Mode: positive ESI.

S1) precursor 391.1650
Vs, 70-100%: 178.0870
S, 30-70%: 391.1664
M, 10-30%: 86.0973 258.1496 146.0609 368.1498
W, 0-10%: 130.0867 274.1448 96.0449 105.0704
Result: Formula candidates: C23H23N2O4+ 0.65. The first would be C23H22N2O4 as [M+H]+. Assuming C23H23N2O4+: peaks explained: 178.0870 C10H12NO2+, 146.0609 C9H8NO+, 130.0867 C6H12NO2+, 105.0704 C8H9+, 96.0449 C5H6NO+, 86.0973 C5H12N+. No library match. It comes off at 603 s.

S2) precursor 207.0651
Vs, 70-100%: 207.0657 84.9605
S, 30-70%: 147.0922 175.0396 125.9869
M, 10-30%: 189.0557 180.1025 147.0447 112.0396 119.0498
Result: Ion formula probably C11H11O4+. It comes off at 601 s.

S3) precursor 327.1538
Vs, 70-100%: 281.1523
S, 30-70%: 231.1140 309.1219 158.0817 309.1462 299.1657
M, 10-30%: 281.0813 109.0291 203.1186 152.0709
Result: Fragments with one fitting formula: 158.0817 C7H12NO3+, 152.0709 C8H10NO2+, 109.0291 C6H5O2+. No confident formula. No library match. It comes off at 602 s.

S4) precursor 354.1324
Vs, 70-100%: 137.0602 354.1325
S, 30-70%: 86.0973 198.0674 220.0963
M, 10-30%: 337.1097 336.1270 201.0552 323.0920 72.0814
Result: Losses from the precursor: CH5N to 323.0920. Formula candidates: C12H24N3O7S+ 0.66. Assuming C12H24N3O7S+: peaks explained: 323.0920 C11H19N2O7S+, 201.0552 C4H13N2O5S+, 137.0602 C8H9O2+, 86.0973 C5H12N+, 72.0814 C4H10N+. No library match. It comes off at 602 s.

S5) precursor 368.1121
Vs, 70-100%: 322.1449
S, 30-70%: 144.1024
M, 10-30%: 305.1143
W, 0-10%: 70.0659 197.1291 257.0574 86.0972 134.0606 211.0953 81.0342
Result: Fragments with one fitting formula: 144.1024 C7H14NO2+, 86.0972 C5H12N+, 70.0659 C4H8N+. No confident formula. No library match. It comes off at 598 s.

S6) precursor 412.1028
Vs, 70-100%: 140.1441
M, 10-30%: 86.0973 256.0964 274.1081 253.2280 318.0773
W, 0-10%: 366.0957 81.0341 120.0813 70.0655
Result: Fragments with one fitting formula: 140.1441 C9H18N+, 120.0813 C8H10N+, 86.0973 C5H12N+, 81.0341 C5H5O+, 70.0655 C4H8N+. Commonly read as 86.0973 (leucine or isoleucine immonium), though other structures fit. No confident formula. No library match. It comes off at 602 s.

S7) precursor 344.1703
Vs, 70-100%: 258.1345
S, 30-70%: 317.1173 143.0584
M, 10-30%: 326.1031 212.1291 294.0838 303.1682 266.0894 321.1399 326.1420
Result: Losses from the precursor: C5H8O4 to 212.1291. No confident formula. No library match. It comes off at 602 s.

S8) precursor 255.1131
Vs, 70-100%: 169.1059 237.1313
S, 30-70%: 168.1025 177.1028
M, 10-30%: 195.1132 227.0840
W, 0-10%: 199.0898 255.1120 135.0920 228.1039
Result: Losses from the precursor: C2H4 to 227.0840. Fragments with one fitting formula: 135.0920 C8H11N2+. No confident formula. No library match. It comes off at 602 s.

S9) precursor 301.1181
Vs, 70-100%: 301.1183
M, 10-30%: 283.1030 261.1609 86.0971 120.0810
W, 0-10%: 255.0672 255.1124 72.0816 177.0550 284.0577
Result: Ion formula probably C16H17N2O4+. It comes off at 600 s.

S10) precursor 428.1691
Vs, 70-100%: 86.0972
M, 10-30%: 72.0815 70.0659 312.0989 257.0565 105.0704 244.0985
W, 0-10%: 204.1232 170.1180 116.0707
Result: Fragments with one fitting formula: 170.1180 C9H16NO2+, 116.0707 C5H10NO2+, 105.0704 C8H9+, 86.0972 C5H12N+, 72.0815 C4H10N+, 70.0659 C4H8N+. Commonly read as 86.0972 (leucine or isoleucine immonium), 70.0659 (proline immonium), though other structures fit. No confident formula. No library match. It comes off at 597 s.

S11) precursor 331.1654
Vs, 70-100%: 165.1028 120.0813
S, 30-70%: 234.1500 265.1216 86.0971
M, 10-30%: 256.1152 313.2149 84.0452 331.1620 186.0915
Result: Likely formula C18H22N2O4 ([M+H]+, ion C18H23N2O4+). It comes off at 599 s.
Peak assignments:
  84.0452: C4H6NO+
  86.0971: C5H12N+
  120.0813: C8H10N+
  165.1028: C9H13N2O+
  186.0915: C12H12NO+
  234.1500: C14H20NO2+

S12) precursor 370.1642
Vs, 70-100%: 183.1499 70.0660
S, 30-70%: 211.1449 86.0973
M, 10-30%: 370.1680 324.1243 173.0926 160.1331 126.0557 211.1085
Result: Losses from the precursor: C2H6O to 324.1243. Fragments with one fitting formula: 173.0926 C7H13N2O3+, 126.0557 C6H8NO2+, 86.0973 C5H12N+, 70.0660 C4H8N+. Commonly read as 86.0973 (leucine or isoleucine immonium), 70.0660 (proline immonium), though other structures fit. No confident formula. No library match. It comes off at 596 s.

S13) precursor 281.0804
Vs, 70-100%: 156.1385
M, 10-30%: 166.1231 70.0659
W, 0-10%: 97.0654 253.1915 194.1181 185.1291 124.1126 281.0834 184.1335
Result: Fragments with one fitting formula: 70.0659 C4H8N+. Commonly read as 70.0659 (proline immonium), though other structures fit. No confident formula. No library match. It comes off at 598 s.

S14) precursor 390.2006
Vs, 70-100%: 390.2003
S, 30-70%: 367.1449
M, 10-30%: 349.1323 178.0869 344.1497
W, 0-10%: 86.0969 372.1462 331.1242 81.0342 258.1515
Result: Fragments with one fitting formula: 86.0969 C5H12N+, 81.0342 C5H5O+. Commonly read as 86.0969 (leucine or isoleucine immonium), though other structures fit. No confident formula. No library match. It comes off at 600 s.

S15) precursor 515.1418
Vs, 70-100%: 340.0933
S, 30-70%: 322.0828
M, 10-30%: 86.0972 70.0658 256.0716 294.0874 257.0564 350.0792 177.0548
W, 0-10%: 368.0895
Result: Fragments with one fitting formula: 86.0972 C5H12N+, 70.0658 C4H8N+. Commonly read as 86.0972 (leucine or isoleucine immonium), 70.0658 (proline immonium), though other structures fit. No confident formula. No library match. It comes off at 597 s.

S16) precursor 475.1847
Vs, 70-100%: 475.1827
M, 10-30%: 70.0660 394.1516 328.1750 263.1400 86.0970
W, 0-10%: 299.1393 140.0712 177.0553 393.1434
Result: Fragments with one fitting formula: 140.0712 C7H10NO2+, 86.0970 C5H12N+, 70.0660 C4H8N+. Commonly read as 86.0970 (leucine or isoleucine immonium), 70.0660 (proline immonium), though other structures fit. No confident formula. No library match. It comes off at 597 s.

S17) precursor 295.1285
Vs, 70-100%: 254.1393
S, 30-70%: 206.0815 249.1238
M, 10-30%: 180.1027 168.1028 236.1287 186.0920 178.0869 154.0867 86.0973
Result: Likely formula C14H18N2O5 ([M+H]+, ion C14H19N2O5+). It comes off at 600 s.
Peak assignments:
  86.0973: C5H12N+
  154.0867: C8H12NO2+
  168.1028: C9H14NO2+
  178.0869: C10H12NO2+
  180.1027: C10H14NO2+
  186.0920: C12H12NO+
  206.0815: C11H12NO3+
  236.1287: C13H18NO3+
  249.1238: C13H17N2O3+

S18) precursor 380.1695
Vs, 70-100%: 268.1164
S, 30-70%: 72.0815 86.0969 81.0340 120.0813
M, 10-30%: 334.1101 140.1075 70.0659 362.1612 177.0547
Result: Losses from the precursor: H2O to 362.1612. Fragments with one fitting formula: 140.1075 C8H14NO+, 120.0813 C8H10N+, 86.0969 C5H12N+, 81.0340 C5H5O+, 72.0815 C4H10N+, 70.0659 C4H8N+. Commonly read as 120.0813 (phenylalanine immonium), 86.0969 (leucine or isoleucine immonium), 70.0659 (proline immonium), though other structures fit. No confident formula. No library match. It comes off at 599 s.

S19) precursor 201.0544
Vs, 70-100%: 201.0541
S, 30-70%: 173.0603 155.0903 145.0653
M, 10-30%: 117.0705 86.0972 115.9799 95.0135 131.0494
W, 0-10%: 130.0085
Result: Losses from the precursor: CO to 173.0603. Fragments with one fitting formula: 117.0705 C9H9+, 95.0135 C5H3O2+. No confident formula. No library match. It comes off at 601 s.

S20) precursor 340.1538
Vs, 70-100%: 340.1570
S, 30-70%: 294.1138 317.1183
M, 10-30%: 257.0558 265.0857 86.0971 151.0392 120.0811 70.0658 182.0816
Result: Losses from the precursor: C2H6O to 294.1138. Fragments with one fitting formula: 120.0811 C8H10N+, 86.0971 C5H12N+, 70.0658 C4H8N+. Commonly read as 120.0811 (phenylalanine immonium), 86.0971 (leucine or isoleucine immonium), 70.0658 (proline immonium), though other structures fit. No confident formula. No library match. It comes off at 600 s.

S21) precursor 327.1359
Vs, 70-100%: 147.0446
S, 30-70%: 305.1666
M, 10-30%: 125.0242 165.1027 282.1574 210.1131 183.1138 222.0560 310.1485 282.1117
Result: Fragments with one fitting formula: 165.1027 C9H13N2O+, 125.0242 C6H5O3+. No confident formula. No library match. It comes off at 603 s.

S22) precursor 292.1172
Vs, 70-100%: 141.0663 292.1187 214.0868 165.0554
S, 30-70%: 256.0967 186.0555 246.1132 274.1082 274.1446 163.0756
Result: Reads as calcium adduct ion (CaC9H22N3O5+). It comes off at 599 s.

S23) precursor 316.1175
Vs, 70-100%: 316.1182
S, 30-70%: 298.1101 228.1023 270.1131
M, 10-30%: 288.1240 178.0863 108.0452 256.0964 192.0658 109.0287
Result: Ion formula C17H18NO5+; adduct and structure open. It comes off at 599 s.
Peak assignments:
  108.0452: C6H6NO+
  109.0287: C6H5O2+
  178.0863: C10H12NO2+
  192.0658: C10H10NO3+
  228.1023: C14H14NO2+
  270.1131: C16H16NO3+
  288.1240: C16H18NO4+
  316.1182: C17H18NO5+ precursor

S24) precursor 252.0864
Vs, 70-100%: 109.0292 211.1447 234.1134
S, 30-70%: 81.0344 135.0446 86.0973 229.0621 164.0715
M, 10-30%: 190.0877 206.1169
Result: Likely formula C12H13NO5 ([M+H]+, ion C12H14NO5+). It comes off at 601 s.

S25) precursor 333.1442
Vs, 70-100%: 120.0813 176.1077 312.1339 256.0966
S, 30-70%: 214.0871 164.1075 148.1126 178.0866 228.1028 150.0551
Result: Ion formula probably C17H21N2O5+. It comes off at 601 s.
Peak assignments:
  120.0813: C8H10N+
  148.1126: C10H14N+
  150.0551: C8H8NO2+
  164.1075: C10H14NO+
  176.1077: C11H14NO+
  178.0866: C10H12NO2+
  214.0871: C13H12NO2+
  228.1028: C14H14NO2+

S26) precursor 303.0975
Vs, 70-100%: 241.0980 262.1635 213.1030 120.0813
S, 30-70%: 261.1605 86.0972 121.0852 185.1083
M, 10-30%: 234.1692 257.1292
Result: Ion formula C15H15N2O5+; adduct and structure open. Another ion of the same compound would help confirm this. It comes off at 602 s.

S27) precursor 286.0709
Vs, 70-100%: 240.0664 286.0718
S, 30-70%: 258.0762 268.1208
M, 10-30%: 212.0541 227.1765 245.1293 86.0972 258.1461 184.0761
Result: Ion formula C15H12NO5+; adduct and structure open. It comes off at 603 s.

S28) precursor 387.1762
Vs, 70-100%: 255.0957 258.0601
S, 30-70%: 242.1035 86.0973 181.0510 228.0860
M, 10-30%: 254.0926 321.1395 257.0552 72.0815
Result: Fragments with one fitting formula: 86.0973 C5H12N+, 72.0815 C4H10N+. Commonly read as 86.0973 (leucine or isoleucine immonium), though other structures fit. No confident formula. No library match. It comes off at 597 s.

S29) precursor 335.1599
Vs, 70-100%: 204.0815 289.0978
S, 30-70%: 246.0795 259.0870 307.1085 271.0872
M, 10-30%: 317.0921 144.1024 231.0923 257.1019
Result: Fragments with one fitting formula: 144.1024 C7H14NO2+. No confident formula. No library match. It comes off at 598 s.

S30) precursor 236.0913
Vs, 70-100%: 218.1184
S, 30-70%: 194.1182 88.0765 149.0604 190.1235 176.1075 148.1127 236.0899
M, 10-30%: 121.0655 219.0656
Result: Ion formula probably C12H14NO4+. It comes off at 603 s.
Peak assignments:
  88.0765: C4H10NO+
  121.0655: C8H9O+
  148.1127: C10H14N+
  149.0604: C9H9O2+
  219.0656: C12H11O4+

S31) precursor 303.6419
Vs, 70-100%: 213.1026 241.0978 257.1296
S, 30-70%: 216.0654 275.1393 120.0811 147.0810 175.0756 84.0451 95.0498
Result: Fragments with one fitting formula: 95.0498 C6H7O+, 84.0451 C4H6NO+. Commonly read as 84.0451 (glutamate or glutamine fragment), though other structures fit. No confident formula. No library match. It comes off at 598 s.

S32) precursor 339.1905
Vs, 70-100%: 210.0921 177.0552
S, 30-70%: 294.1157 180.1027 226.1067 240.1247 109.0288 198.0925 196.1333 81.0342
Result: Fragments with one fitting formula: 109.0288 C6H5O2+, 81.0342 C5H5O+. No confident formula. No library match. It comes off at 599 s.

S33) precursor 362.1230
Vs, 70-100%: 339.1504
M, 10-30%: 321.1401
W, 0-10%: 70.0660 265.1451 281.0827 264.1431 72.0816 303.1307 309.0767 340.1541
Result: Ion formula probably C18H20NO7+. This scan alone may not settle the call. Much of the strong signal is not assigned to this ion. It comes off at 603 s.

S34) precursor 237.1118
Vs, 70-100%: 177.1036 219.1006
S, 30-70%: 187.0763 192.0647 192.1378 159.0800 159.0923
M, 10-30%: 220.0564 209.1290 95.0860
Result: Fragments with one fitting formula: 159.0923 C10H11N2+, 95.0860 C7H11+. Commonly read as 159.0923 (tryptophan immonium), though other structures fit. No confident formula. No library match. It comes off at 596 s.

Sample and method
Source given for the study: cereal vinegar sediment (food)
Instrument: Q Exactive HF-X
Material: cereal vinegar sediment
Method: positive mode, HSS T3, Q Exactive HF-X
Extract: 80% methanol
Study: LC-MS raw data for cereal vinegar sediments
Tags: cereal vinegar sediment, LC-MS
